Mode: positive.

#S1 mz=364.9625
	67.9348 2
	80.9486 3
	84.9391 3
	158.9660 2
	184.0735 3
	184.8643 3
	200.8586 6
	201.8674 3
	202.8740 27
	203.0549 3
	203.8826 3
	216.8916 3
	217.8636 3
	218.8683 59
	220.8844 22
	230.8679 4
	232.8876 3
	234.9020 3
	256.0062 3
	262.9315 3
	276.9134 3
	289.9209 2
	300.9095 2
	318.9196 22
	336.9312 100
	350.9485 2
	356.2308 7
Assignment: Reads as inorganic or metal-containing ion. The spectrum may be mixed. Retention time: 17.5 min. Energy setting: 32.

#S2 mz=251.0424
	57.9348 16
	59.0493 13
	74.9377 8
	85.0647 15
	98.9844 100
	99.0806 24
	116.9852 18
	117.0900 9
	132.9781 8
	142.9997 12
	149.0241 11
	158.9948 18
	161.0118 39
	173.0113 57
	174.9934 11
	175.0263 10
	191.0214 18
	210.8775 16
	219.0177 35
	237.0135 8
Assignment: By mass alone: 99.0806 C6H11O+, 85.0647 C5H9O+, 59.0493 C3H7O+. The spectrum may be mixed. Retention time: 17.5 min. Energy setting: 32.

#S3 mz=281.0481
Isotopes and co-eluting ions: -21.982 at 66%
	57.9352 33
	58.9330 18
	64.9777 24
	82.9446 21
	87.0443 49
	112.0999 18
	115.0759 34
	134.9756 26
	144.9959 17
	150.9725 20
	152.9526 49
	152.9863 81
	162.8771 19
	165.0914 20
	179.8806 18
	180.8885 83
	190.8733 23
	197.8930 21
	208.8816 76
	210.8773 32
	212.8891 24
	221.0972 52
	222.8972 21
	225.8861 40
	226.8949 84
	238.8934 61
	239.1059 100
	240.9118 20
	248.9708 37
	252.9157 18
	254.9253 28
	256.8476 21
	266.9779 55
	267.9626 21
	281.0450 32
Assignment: Reads as inorganic or metal-containing ion. Retention time: 17.5 min. Energy setting: 32.

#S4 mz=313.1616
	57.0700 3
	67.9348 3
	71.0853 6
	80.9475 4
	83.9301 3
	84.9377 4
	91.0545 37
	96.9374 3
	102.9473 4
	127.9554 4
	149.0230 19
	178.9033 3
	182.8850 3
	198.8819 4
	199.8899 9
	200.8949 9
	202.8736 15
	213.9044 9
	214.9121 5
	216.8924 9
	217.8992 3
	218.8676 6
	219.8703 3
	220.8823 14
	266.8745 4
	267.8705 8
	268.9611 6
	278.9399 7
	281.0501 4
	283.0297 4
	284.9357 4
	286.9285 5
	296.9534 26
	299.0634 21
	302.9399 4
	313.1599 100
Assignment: By mass alone: 91.0545 C7H7+, 71.0853 C5H11+, 57.0700 C4H9+. The spectrum may be mixed. Retention time: 17.5 min. Energy setting: 32.

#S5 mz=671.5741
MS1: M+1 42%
	81.0701 2 = C6H9+
	83.0848 1
	93.0689 1
	95.0857 3 = C7H11+
	105.0690 1
	107.0847 1
	109.1013 2 = C8H13+
	121.1007 1
	123.1160 1
	133.1004 1
	135.1173 3 = C10H15+
	147.1172 3 = C11H15+
	149.1325 2 = C11H17+
	161.1328 3 = C12H17+
	167.8759 1
	175.1472 2
	201.1627 1
	215.1792 1
	303.2292 45 = C18H32NaO2+
	369.3528 4 = C27H45+
	671.5748 100 = precursor
Assignment: Tentatively the lipid CE 18:2 (C45H76O2, [M+Na]+). Retention time: 17.5 min. Energy setting: 32.

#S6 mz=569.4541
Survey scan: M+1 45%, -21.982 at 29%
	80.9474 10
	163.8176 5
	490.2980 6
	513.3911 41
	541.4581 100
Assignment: Candidate ion formulas, none certain: C35H62NaO4+, score 0.31. Mass differences fit C4H8 to 513.3911. Retention time: 17.5 min. Energy setting: 32.

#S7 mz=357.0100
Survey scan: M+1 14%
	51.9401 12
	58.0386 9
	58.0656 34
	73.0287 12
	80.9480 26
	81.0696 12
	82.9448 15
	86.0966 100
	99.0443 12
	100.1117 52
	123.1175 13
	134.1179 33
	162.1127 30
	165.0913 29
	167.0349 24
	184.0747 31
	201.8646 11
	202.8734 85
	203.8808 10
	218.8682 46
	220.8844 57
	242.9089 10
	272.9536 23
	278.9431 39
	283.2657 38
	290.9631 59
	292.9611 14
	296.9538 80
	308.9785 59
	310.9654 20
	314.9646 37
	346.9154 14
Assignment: Reads as inorganic or metal-containing ion. Retention time: 17.5 min. Energy setting: 32.

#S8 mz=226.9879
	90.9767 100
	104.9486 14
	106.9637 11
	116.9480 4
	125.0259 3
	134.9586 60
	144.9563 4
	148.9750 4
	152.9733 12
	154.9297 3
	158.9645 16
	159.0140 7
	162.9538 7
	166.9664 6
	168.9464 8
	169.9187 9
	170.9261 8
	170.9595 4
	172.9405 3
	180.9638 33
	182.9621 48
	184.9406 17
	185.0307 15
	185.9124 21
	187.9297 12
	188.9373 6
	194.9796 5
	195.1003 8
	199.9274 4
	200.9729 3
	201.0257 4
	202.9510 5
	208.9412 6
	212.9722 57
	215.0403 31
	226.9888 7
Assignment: Reads as inorganic or metal-containing ion. The spectrum may be mixed. Retention time: 17.5 min. Energy setting: 32.

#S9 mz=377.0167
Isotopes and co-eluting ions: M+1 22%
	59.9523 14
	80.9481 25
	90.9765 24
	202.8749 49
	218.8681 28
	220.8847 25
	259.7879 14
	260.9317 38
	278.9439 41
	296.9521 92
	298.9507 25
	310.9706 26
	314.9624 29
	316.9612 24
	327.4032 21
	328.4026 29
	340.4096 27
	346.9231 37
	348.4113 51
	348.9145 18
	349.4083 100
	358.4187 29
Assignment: Reads as inorganic or metal-containing ion. This scan alone may not settle the call. Retention time: 17.5 min. Energy setting: 32.

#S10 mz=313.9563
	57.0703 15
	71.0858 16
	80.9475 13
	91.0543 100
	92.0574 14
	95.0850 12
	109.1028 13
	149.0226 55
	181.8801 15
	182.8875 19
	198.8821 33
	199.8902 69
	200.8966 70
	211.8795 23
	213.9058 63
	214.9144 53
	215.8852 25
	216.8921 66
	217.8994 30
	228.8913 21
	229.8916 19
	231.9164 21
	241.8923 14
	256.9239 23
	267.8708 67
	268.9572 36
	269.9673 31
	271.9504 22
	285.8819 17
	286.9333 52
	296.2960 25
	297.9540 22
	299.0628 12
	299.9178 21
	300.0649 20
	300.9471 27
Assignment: Reads as inorganic or metal-containing ion. Retention time: 17.5 min. Energy setting: 32.

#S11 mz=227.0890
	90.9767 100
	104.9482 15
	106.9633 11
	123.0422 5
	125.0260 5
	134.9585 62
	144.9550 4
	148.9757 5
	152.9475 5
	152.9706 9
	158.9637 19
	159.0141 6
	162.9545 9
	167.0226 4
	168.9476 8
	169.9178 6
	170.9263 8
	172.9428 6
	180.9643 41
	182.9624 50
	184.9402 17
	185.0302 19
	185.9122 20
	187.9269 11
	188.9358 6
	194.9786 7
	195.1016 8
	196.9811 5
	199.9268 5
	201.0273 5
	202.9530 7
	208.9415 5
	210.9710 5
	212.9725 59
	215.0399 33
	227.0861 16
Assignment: Reads as inorganic or metal-containing ion. The spectrum may be mixed. Retention time: 17.5 min. Energy setting: 32.

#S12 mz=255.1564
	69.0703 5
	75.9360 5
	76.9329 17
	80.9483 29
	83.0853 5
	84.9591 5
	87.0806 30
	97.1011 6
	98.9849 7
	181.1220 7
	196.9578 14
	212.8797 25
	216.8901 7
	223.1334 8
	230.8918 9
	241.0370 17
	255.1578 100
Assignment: By mass alone: 97.1011 C7H13+, 87.0806 C5H11O+, 83.0853 C6H11+, 69.0703 C5H9+. The spectrum may be mixed. Retention time: 17.5 min. Energy setting: 32.

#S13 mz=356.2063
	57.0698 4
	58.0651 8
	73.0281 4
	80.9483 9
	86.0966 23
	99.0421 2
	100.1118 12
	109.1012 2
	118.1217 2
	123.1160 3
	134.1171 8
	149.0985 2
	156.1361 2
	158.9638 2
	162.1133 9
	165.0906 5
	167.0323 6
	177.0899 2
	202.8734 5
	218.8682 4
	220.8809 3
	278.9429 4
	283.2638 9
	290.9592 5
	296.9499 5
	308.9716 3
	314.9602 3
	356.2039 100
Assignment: By mass alone: 134.1171 C6H16NO2+, 109.1012 C8H13+, 100.1118 C6H14N+, 86.0966 C5H12N+, 73.0281 C3H5O2+, 58.0651 C3H8N+, 57.0698 C4H9+. Retention time: 17.5 min. Energy setting: 32.

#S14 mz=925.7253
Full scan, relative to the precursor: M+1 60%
	67.0544 3 = C5H7+
	69.0699 2 = C5H9+
	71.0856 2 = C5H11+
	79.0543 3 = C6H7+
	81.0698 4 = C6H9+
	83.0859 1 = C6H11+
	85.1013 1 = C6H13+
	91.0542 5 = C7H7+
	93.0701 2 = C7H9+
	95.0858 5 = C7H11+
	102.8502 4
	102.8669 1
	105.0695 3 = C8H9+
	107.0857 1 = C8H11+
	109.1012 3 = C8H13+
	117.0701 1 = C9H9+
	119.0859 4 = C9H11+
	121.1010 2 = C9H13+
	123.1164 1 = C9H15+
	129.0702 1 = C10H9+
	131.0868 1
	133.1019 2 = C10H13+
	147.1170 1 = C11H15+
	171.1201 1
	203.1808 2
	239.2377 1 = C16H31O+
	313.2733 5 = C19H37O3+
	327.2330 1 = C22H31O2+
	575.5155 1 = C39H68NaO+
	597.4890 1 = C39H65O4+
	599.5035 3
	621.4836 15 = C39H66NaO4+
	645.4883 1 = C43H65O4+
	647.4964 1
	669.4903 8
	925.7269 100 = precursor
Assignment: Likely formula C59H98O6 ([M+Na]+, ion C59H98NaO6+). Likely class: Glycerolipids. Retention time: 17.5 min. Energy setting: 32.

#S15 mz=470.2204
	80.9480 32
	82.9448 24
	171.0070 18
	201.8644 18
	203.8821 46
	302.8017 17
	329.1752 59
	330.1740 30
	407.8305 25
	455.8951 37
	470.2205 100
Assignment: Ion formula probably C30H29N3NaO+. This ion alone may not settle the call. The spectrum may be mixed. Retention time: 17.5 min. Energy setting: 32.

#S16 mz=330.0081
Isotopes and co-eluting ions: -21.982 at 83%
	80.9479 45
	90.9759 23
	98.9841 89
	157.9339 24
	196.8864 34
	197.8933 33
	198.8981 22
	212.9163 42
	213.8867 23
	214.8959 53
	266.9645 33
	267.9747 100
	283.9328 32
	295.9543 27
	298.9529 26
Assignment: Reads as inorganic or metal-containing ion. Retention time: 17.5 min. Energy setting: 32.

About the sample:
Source: Homo sapiens
MS platform: Thermo Q Exactive HF-X Orbitrap
Study design: Pilot study testing the feasibility of untargeted metabolomics on human seminal plasma from a cohort on environmental effects on sperm and development. Samples are grouped by semen quality and live birth outcome, alongside NIST plasma reference material and pooled QC samples.
This injection: material: seminal plasma; birth outcome: Not-live birth; clinical group: normal semen quality; chromatography: Reversed phase; Acquity UPLC HSS T3 C18 (100 x 2.1mm, 1.8um); seminal quality: NSQ
Title: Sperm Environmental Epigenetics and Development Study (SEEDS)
